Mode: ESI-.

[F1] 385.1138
59.0138 11 [C2H3O2-]
149.0244 14 [C8H5O3-]
164.0478 14 [C9H8O3-•]
175.0035 27
190.0271 70 [C10H6O4-•]
205.0504 100 [C11H9O4-]
206.0546 7
208.0378 8
223.0611 39 [C11H11O5-]
385.1148 7 [C17H21O10- precursor]
Call: Ion C17H21O10-, likely [M-H]- of C17H22O10; structure open. (p = 1.00). CE 27.5.
Structure candidates for C17H22O10 [M-H]-, most likely first: Sinapoylhexoside, COc1cc(C=CC(=O)OC2OC(CO)C(O)C(O)C2O)cc(OC)c1O: 0.08; COc1cc(C=CC(=O)OC2C(CO)OC(O)C(O)C2O)cc(OC)c1O: 0.03; COc1cc(C=CC(=O)OC2C(O)OC(CO)C(O)C2O)cc(OC)c1O (in silico): 0.03; not listed: 0.86

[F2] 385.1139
59.0137 5 [C2H3O2-]
119.0502 98 [C8H7O-]
120.0533 4
163.0400 100 [C9H7O3-]
164.0440 5
223.0611 2
Call: Tentatively O=C(O)C=Cc1ccccc1OC1OC(CO)C(O)C(O)C1O or a related isomer (C15H18O8, [M+CH3COO]-). (p = 0.65). CE 27.5.
Structure candidates for C15H18O8 [M+CH3COO]-, most likely first: O=C(O)C=Cc1ccccc1OC1OC(CO)C(O)C(O)C1O: 0.65; O=C(O)C=Cc1ccc(OC2OC(CO)C(O)C(O)C2O)cc1: 0.19; not listed: 0.16

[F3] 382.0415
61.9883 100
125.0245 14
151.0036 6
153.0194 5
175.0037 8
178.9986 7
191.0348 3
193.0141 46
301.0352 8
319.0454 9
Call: Formula candidates: C15H12NO11- 0.87. Assuming C15H12NO11-: main product ions: 193.0141 C9H5O5-, 153.0194 C7H5O4-, 125.0245 C6H5O3-. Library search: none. CE 27.5.

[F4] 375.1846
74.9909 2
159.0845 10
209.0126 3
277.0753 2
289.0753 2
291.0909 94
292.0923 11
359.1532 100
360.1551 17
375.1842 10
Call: Formula candidates: C18H31O6S- 0.12. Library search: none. CE 27.5.

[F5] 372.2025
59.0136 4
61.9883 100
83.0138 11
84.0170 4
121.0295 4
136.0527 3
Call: Low-mass fragments fit 83.0138 C4H3O2-. Formula candidates: C18H30NO7- 0.76. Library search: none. CE 27.5.

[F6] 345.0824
137.0245 6 [C7H5O3-]
139.0035 3
141.0193 3
153.0192 4 [C7H5O4-]
165.0192 8 [C8H5O4-]
181.0142 6 [C8H5O5-]
182.0220 100 [C8H6O5-•]
183.0296 91 [C8H7O5-]
184.0330 4
345.0823 74 [C14H17O10- precursor]
Call: Tentatively CC(=O)c1c(O)cc(O)c(O)c1OC1OC(CO)C(O)C(O)C1O or a related isomer (C14H18O10, [M-H]-). (p = 0.51). CE 27.5.
Structure candidates for C14H18O10 [M-H]-, most likely first: CC(=O)c1c(O)cc(O)c(O)c1OC1OC(CO)C(O)C(O)C1O: 0.14; CC(=O)c1c(O)cc(O)c(OC2OC(CO)C(O)C(O)C2O)c1O: 0.09; CC(=O)c1c(OC2OC(CO)C(O)C(O)C2O)cc(O)c(O)c1O (in silico): 0.04; not listed: 0.73

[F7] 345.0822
137.0244 6 [C7H5O3-]
141.0194 3
153.0192 4
165.0192 7 [C8H5O4-]
165.9906 3
181.0141 6 [C8H5O5-]
182.0219 100 [C8H6O5-•]
183.0295 88 [C8H7O5-]
184.0330 4
345.0822 79 [C14H17O10- precursor]
Call: Tentatively CC(=O)c1c(O)cc(O)c(O)c1OC1OC(CO)C(O)C(O)C1O or a related isomer (C14H18O10, [M-H]-). Class: Organooxygen compounds. (p = 0.51). CE 27.5.
Structure candidates for C14H18O10 [M-H]-, most likely first: CC(=O)c1c(O)cc(O)c(O)c1OC1OC(CO)C(O)C(O)C1O: 0.14; CC(=O)c1c(O)cc(O)c(OC2OC(CO)C(O)C(O)C2O)c1O: 0.09; CC(=O)c1c(OC2OC(CO)C(O)C(O)C2O)cc(O)c(O)c1O (in silico): 0.04; not listed: 0.73

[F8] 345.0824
137.0245 6 [C7H5O3-]
141.0192 4
165.0192 8 [C8H5O4-]
181.0140 2
182.0220 15 [C8H6O5-•]
183.0297 100 [C8H7O5-]
184.0334 5
345.0824 33 [C14H17O10- precursor]
Call: Tentatively CC(=O)c1c(O)cc(O)c(O)c1OC1OC(CO)C(O)C(O)C1O or a related isomer (C14H18O10, [M-H]-). (p = 0.51). CE 27.5.
Structure candidates for C14H18O10 [M-H]-, most likely first: CC(=O)c1c(O)cc(O)c(O)c1OC1OC(CO)C(O)C(O)C1O: 0.14; CC(=O)c1c(O)cc(O)c(OC2OC(CO)C(O)C(O)C2O)c1O: 0.09; CC(=O)c1c(OC2OC(CO)C(O)C(O)C2O)cc(O)c(O)c1O (in silico): 0.04; not listed: 0.73

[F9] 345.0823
137.0244 8 [C7H5O3-]
139.0038 3
141.0194 4
153.0193 5 [C7H5O4-]
165.0193 8 [C8H5O4-]
165.9907 3
181.0143 8 [C8H5O5-]
182.0220 100 [C8H6O5-•]
183.0297 91 [C8H7O5-]
345.0823 97 [C14H17O10- precursor]
Call: Tentatively CC(=O)c1c(O)cc(O)c(O)c1OC1OC(CO)C(O)C(O)C1O or a related isomer (C14H18O10, [M-H]-). (p = 0.51). CE 27.5.
Structure candidates for C14H18O10 [M-H]-, most likely first: CC(=O)c1c(O)cc(O)c(O)c1OC1OC(CO)C(O)C(O)C1O: 0.14; CC(=O)c1c(O)cc(O)c(OC2OC(CO)C(O)C(O)C2O)c1O: 0.09; CC(=O)c1c(OC2OC(CO)C(O)C(O)C2O)cc(O)c(O)c1O (in silico): 0.04; not listed: 0.73

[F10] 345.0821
137.0244 5 [C7H5O3-]
141.0194 3
153.0193 4
165.0193 8 [C8H5O4-]
181.0141 6 [C8H5O5-]
182.0220 100 [C8H6O5-•]
183.0296 85 [C8H7O5-]
184.0330 4
195.0296 3
345.0823 72 [C14H17O10- precursor]
Call: Tentatively CC(=O)c1c(O)cc(O)c(O)c1OC1OC(CO)C(O)C(O)C1O or a related isomer (C14H18O10, [M-H]-). Class: Organooxygen compounds. (p = 0.51). CE 27.5.
Structure candidates for C14H18O10 [M-H]-, most likely first: CC(=O)c1c(O)cc(O)c(O)c1OC1OC(CO)C(O)C(O)C1O: 0.14; CC(=O)c1c(O)cc(O)c(OC2OC(CO)C(O)C(O)C2O)c1O: 0.09; CC(=O)c1c(OC2OC(CO)C(O)C(O)C2O)cc(O)c(O)c1O (in silico): 0.04; not listed: 0.73

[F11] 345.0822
137.0244 5 [C7H5O3-]
139.0037 3
141.0193 3
153.0193 4 [C7H5O4-]
165.0192 7 [C8H5O4-]
181.0142 6 [C8H5O5-]
182.0220 100 [C8H6O5-•]
183.0296 88 [C8H7O5-]
184.0330 4
345.0823 80 [C14H17O10- precursor]
Call: Tentatively CC(=O)c1c(O)cc(O)c(O)c1OC1OC(CO)C(O)C(O)C1O or a related isomer (C14H18O10, [M-H]-). Class: Organooxygen compounds. (p = 0.51). CE 27.5.
Structure candidates for C14H18O10 [M-H]-, most likely first: CC(=O)c1c(O)cc(O)c(O)c1OC1OC(CO)C(O)C(O)C1O: 0.14; CC(=O)c1c(O)cc(O)c(OC2OC(CO)C(O)C(O)C2O)c1O: 0.09; CC(=O)c1c(OC2OC(CO)C(O)C(O)C2O)cc(O)c(O)c1O (in silico): 0.04; not listed: 0.73

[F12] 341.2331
59.0138 3 [C2H3O2-]
69.0346 3 [C4H5O-]
97.0658 11 [C6H9O-]
125.0971 2 [C8H13O-]
171.1021 6 [C9H15O3-]
193.1232 15 [C12H17O2-]
211.1340 3 [C12H19O3-]
225.1494 23 [C13H21O3-]
243.1600 9 [C13H23O4- loss of C6H10O]
341.2329 100 [C19H33O5- precursor]
Call: A weak lead: FA 18:2;O3 methyl ester, C19H34O5, [M-H]-. (p = 0.57). CE 27.5.

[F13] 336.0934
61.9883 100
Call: Ion formula probably C12H18NO10-. (p = 0.54). CE 27.5.

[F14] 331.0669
59.0138 8 [C2H3O2-]
71.0138 5 [C3H3O2-]
83.0138 9 [C4H3O2-]
107.0139 7
123.0088 6
125.0244 52 [C6H5O3-]
151.0036 42
169.0141 49 [C7H5O5-]
211.0247 5 [C9H7O6-]
331.0668 100 [C13H15O10- precursor]
Call: Tentatively O=C(O)c1c(O)cc(OC2OC(CO)C(O)C(O)C2O)cc1O or a related isomer (C13H16O10, [M-H]-). (p = 0.52). CE 27.5.
Structure candidates for C13H16O10 [M-H]-, most likely first: O=C(O)c1c(O)cc(OC2OC(CO)C(O)C(O)C2O)cc1O: 0.18; O=C(O)c1c(O)cc(O)cc1OC1OC(CO)C(O)C(O)C1O: 0.05; not listed: 0.77

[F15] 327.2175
59.0138 6 [C2H3O2-]
97.0659 3 [C6H9O-]
111.0815 9 [C7H11O-]
169.1232 6 [C10H17O2-]
197.1183 45 [C11H17O3-]
199.1339 7 [C11H19O3-]
209.1198 4
211.1340 4 [C12H19O3-]
309.2065 4 [C18H29O4- loss of H2O]
327.2175 100 [C18H31O5- precursor]
Call: Ion C18H31O5-, likely [M-H]- of C18H32O5; structure open. (p = 0.99). CE 27.5.

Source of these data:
Species named by the depositors: Pleuropterus multiflorus
Acquired on: Q Exactive
Study: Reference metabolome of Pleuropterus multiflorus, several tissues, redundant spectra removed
